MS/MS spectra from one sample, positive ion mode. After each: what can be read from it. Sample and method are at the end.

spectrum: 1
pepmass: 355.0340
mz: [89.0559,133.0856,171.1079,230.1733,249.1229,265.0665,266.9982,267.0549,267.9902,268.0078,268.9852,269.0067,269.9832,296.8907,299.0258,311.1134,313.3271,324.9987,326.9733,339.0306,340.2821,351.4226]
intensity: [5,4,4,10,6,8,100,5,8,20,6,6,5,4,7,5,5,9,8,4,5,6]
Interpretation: Reads as siloxane background ion. This scan alone may not settle the call. tR 7.7 min.

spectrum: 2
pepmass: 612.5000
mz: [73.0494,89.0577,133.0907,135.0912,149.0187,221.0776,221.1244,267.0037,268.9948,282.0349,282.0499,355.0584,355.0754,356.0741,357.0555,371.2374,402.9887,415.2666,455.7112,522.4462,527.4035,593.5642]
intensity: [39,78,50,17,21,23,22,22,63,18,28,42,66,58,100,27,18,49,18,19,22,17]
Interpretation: Tentative composition C39H66NO4+. Some main peaks are unassigned, so the spectrum may be mixed. tR 7.3 min.

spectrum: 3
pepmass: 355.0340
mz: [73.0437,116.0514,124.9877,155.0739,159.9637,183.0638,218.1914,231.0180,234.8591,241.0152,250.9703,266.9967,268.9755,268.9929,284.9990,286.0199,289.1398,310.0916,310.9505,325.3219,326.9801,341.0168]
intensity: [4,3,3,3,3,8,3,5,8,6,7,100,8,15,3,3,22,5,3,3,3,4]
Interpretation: Reads as siloxane background ion. This scan alone may not settle the call. tR 7.7 min.

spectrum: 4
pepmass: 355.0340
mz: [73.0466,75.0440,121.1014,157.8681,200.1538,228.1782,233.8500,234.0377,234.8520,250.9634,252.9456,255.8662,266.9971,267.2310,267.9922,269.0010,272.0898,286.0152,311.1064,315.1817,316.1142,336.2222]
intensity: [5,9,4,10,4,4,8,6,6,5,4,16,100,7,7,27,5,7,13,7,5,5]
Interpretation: Reads as siloxane background ion. This scan alone may not settle the call. tR 7.7 min.

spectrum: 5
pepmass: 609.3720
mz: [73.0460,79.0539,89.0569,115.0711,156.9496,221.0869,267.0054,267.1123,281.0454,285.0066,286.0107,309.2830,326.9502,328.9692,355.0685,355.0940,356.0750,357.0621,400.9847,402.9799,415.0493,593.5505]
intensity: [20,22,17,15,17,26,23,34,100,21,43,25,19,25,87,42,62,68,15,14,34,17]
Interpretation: By mass alone: 79.0539 C6H7+. tR 7.4 min.

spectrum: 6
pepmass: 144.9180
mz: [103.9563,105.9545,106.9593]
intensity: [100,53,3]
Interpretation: Reads as inorganic or metal-containing ion. tR 7.4 min.

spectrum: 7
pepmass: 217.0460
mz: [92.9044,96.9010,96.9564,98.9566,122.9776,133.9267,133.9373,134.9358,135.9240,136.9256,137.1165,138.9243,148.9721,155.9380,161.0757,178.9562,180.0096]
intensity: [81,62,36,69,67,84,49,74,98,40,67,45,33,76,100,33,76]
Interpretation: Reads as inorganic or metal-containing ion. tR 7.4 min.

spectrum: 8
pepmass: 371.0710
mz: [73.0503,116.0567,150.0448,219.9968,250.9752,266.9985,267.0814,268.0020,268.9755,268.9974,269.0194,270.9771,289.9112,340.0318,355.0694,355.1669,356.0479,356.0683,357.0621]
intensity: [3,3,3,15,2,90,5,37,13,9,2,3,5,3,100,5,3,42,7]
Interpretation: Reads as siloxane background ion. tR 7.7 min.

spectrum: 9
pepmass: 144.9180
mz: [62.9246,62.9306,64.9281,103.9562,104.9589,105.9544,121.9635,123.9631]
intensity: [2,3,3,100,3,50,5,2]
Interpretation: Reads as inorganic or metal-containing ion. tR 7.9 min.

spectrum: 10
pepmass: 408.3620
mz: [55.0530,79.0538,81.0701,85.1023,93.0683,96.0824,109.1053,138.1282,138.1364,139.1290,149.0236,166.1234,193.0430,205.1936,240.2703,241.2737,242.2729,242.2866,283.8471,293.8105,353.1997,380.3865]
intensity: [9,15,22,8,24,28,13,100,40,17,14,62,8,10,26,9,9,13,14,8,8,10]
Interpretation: By mass alone: 166.1234 C10H16NO+, 138.1282 C9H16N+, 81.0701 C6H9+, 79.0538 C6H7+. tR 7.4 min.

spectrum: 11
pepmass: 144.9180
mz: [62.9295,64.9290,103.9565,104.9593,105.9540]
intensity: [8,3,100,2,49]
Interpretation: Reads as inorganic or metal-containing ion. tR 7.4 min.

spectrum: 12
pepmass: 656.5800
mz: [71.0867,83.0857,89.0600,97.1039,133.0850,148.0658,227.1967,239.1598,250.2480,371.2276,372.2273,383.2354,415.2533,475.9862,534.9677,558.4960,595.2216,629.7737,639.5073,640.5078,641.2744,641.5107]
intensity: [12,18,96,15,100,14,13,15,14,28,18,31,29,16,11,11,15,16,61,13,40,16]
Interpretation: By mass alone: 89.0600 C4H9O2+, 83.0857 C6H11+. Often a marker: 89.0600 (polyethylene glycol unit); isomers are possible. tR 7.9 min.

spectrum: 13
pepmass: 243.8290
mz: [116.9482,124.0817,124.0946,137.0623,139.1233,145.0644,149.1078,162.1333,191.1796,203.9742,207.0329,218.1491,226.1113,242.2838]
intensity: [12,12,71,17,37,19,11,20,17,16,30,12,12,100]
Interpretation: Unknown. tR 7.7 min.

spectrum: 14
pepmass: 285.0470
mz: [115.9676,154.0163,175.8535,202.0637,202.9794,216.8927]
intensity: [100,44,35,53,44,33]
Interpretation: Reads as inorganic or metal-containing ion. tR 7.2 min.

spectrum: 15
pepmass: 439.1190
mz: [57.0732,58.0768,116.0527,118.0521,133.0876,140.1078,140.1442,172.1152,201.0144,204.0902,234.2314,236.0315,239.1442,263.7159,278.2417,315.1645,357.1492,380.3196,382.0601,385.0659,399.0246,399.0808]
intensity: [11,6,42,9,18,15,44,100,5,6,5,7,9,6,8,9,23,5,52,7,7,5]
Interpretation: By mass alone: 140.1442 C9H18N+, 140.1078 C8H14NO+. Ranked ion formulas (unconfirmed): C19H23N2O8S+ (score 0.08, explains 58%). tR 7.2 min.

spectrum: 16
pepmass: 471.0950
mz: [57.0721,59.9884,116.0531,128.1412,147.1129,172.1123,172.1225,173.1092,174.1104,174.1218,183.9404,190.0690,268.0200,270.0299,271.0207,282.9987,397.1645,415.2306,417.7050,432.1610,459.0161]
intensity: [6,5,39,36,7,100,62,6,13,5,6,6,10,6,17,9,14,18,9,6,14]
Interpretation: By mass alone: 172.1123 C12H14N+, 147.1129 C6H15N2O2+. tR 7.5 min.

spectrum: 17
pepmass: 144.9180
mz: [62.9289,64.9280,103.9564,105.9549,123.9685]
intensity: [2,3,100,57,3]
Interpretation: Reads as inorganic or metal-containing ion. tR 7.9 min.

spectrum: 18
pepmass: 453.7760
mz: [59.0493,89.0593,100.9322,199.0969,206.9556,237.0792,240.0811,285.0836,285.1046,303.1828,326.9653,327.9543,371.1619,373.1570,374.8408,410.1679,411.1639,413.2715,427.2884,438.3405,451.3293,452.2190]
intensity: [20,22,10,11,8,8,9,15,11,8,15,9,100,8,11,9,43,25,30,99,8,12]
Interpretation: By mass alone: 89.0593 C4H9O2+, 59.0493 C3H7O+. Often a marker: 89.0593 (polyethylene glycol unit); isomers are possible. tR 7.8 min.

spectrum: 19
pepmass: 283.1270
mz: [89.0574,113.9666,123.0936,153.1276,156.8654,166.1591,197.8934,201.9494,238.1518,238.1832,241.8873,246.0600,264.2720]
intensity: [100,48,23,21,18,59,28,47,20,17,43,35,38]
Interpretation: No annotation. tR 7.1 min.

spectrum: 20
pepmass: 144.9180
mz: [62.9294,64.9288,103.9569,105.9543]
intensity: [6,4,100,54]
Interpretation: Reads as inorganic or metal-containing ion. tR 7.4 min.

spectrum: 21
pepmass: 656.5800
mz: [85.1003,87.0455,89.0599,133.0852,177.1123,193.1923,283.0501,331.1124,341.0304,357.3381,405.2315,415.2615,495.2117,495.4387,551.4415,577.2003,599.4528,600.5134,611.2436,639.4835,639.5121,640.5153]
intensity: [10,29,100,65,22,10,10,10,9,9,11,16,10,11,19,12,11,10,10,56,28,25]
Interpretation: By mass alone: 89.0599 C4H9O2+. Often a marker: 89.0599 (polyethylene glycol unit); isomers are possible. tR 7.9 min.

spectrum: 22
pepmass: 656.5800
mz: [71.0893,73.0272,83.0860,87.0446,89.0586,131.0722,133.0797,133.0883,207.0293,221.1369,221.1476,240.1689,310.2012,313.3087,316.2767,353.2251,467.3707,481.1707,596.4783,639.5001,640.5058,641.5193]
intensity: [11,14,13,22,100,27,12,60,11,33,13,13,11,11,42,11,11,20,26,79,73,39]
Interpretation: By mass alone: 87.0446 C4H7O2+, 83.0860 C6H11+. tR 7.9 min.

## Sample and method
Study organism: Lecanicillium psalliotae
Acquired on: Xevo TQ MS
Strain: H35
Data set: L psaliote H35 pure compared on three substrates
